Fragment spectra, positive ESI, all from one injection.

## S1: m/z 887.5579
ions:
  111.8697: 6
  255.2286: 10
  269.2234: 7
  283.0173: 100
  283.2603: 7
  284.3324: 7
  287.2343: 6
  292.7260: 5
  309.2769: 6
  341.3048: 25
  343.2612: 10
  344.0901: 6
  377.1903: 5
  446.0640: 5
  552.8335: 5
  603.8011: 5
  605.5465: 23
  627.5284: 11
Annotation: Ion formula probably C47H84O13P+. A better scan would help confirm this. It comes off at 45.0 min.

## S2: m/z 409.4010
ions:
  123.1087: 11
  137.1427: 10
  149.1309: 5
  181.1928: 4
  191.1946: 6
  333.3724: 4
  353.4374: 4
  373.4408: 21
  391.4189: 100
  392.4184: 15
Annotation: Ion formula C27H53O2+; adduct and structure open. A better scan would help confirm this. Much of the strong signal is not assigned to this ion. It comes off at 45.7 min.

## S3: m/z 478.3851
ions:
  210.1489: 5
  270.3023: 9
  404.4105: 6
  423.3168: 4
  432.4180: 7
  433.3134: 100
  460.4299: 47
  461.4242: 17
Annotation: Ion formula probably C29H52NO4+. A better scan would help confirm this. Much of the strong signal is not assigned to this ion. It comes off at 44.3 min.

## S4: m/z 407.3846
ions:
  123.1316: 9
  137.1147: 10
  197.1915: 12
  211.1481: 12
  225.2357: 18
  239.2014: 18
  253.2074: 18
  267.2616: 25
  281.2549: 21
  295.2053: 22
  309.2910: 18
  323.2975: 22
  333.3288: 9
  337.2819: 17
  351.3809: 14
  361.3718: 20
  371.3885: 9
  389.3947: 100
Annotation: Ion formula C27H51O2+; adduct and structure open. A better scan would help confirm this. Much of the strong signal is not assigned to this ion. It comes off at 46.1 min.

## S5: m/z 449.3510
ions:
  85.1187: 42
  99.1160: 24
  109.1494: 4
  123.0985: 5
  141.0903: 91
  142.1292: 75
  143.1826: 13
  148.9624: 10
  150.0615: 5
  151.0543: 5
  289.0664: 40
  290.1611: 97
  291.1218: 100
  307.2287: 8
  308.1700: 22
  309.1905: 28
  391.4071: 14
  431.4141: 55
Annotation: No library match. No formula scored well. Fragments with one fitting formula: 141.0903 C8H13O2+, 99.1160 C7H15+. It comes off at 47.6 min.

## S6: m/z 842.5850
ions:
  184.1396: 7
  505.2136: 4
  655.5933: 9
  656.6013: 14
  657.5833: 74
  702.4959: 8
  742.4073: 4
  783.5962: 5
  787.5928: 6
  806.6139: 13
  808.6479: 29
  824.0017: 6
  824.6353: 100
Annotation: Ion formula probably C46H85NO10P+. Much of the strong signal is not assigned to this ion. It comes off at 45.8 min.

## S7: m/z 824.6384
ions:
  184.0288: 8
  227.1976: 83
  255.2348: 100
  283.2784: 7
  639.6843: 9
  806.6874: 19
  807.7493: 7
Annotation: Ion formula C44H90NO12+; adduct and structure open. A better scan would help confirm this. Much of the strong signal is not assigned to this ion. It comes off at 46.0 min.

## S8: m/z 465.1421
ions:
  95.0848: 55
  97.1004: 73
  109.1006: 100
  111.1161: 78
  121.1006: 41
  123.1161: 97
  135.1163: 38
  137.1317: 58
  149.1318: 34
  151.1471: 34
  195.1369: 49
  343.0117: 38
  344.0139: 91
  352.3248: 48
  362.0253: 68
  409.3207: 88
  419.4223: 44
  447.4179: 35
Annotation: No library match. No formula scored well. Fragments with one fitting formula: 151.1471 C11H19+, 149.1318 C11H17+, 137.1317 C10H17+, 135.1163 C10H15+, 123.1161 C9H15+, 121.1006 C9H13+, 111.1161 C8H15+, 109.1006 C8H13+, 97.1004 C7H13+, 95.0848 C7H11+. It comes off at 49.7 min.

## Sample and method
Sample origin: Homo sapiens
Mass spectrometer: LTQ Orbitrap Velos
This injection: extract: MPLEx chloroform phase (lipids); material: primary human microvascular endothelial cells; treatment: mock infection; method: lipidomics, positive mode, HSS T3 column, LTQ Orbitrap Velos; time: 24 h
Study: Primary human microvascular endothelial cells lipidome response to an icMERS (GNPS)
